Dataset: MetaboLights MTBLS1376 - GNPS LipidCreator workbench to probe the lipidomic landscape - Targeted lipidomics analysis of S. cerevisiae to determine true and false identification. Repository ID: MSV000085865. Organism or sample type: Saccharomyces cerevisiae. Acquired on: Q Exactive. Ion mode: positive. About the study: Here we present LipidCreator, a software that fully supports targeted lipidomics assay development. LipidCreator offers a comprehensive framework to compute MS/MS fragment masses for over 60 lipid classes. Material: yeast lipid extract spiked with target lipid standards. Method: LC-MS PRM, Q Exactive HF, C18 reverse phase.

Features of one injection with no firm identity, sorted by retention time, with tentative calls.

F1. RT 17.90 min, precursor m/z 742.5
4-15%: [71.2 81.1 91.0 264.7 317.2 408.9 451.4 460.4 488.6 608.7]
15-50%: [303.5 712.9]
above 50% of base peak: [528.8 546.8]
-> Best ion formula, uncertain: C41H77NO8P+. This scan alone may not settle the call.

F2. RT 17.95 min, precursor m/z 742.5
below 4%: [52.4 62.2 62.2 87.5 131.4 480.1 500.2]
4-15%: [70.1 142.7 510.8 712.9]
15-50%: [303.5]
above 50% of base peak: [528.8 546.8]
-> Best ion formula, uncertain: C41H77NO8P+. This scan alone may not settle the call.

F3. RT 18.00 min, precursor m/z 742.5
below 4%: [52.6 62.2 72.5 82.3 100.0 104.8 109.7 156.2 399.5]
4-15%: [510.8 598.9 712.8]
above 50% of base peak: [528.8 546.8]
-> Best ion formula, uncertain: C41H77NO8P+. This scan alone may not settle the call.

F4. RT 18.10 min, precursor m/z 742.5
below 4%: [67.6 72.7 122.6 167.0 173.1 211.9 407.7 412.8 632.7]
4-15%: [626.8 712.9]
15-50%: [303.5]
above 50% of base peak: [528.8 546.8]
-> Best ion formula, uncertain: C41H77NO8P+. This scan alone may not settle the call.

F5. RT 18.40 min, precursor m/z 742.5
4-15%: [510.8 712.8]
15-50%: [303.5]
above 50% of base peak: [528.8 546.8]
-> Best ion formula, uncertain: C41H77NO8P+. This spectrum alone may not be enough to confirm it.

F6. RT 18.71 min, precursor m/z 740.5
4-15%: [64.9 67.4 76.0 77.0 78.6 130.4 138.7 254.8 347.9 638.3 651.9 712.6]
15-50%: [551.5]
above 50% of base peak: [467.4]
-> Best ion formula, uncertain: C41H75NO8P+. This scan alone may not settle the call.

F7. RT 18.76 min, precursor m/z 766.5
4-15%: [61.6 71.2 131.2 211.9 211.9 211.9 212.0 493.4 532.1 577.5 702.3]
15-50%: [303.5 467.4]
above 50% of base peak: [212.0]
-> Best ion formula, uncertain: C43H77NO8P+. This scan alone may not settle the call.

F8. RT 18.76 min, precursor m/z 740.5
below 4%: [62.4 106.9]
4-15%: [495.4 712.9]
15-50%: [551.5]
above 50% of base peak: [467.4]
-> Best ion formula, uncertain: C41H75NO8P+. This scan alone may not settle the call.

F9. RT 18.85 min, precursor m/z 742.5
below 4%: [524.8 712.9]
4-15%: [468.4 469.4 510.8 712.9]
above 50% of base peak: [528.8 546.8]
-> Best ion formula, uncertain: C41H77NO8P+. This spectrum alone may not be enough to confirm it.

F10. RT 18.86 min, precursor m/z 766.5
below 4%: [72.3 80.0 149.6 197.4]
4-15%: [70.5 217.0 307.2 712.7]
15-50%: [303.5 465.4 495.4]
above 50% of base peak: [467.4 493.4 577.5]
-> Tentatively the lipid PE 38:4;O (C43H78NO9P, [M+H-H2O]+). This scan alone may not settle the call.

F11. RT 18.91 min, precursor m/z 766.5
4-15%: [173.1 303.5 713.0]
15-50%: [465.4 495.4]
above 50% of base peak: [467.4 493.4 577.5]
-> Tentatively the lipid PE 38:4;O (C43H78NO9P, [M+H-H2O]+). This scan alone may not settle the call.

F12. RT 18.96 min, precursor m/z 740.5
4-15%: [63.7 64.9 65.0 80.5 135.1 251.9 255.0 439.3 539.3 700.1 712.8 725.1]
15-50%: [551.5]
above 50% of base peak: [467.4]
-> Best ion formula, uncertain: C41H75NO8P+. This scan alone may not settle the call.

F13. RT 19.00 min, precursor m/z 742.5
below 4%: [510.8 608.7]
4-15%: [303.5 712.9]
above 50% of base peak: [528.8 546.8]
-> Best ion formula, uncertain: C41H77NO8P+. This spectrum alone may not be enough to confirm it.

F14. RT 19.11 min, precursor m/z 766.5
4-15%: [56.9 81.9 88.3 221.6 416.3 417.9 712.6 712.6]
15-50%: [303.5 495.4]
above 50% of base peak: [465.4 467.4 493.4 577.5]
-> Tentatively the lipid PA 40:6 (C43H73O8P, [M+NH4]+). This scan alone may not settle the call.

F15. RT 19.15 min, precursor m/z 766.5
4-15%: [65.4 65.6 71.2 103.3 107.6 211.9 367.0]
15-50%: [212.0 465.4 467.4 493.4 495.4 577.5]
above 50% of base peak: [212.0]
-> Best ion formula, uncertain: C43H77NO8P+. This scan alone may not settle the call.
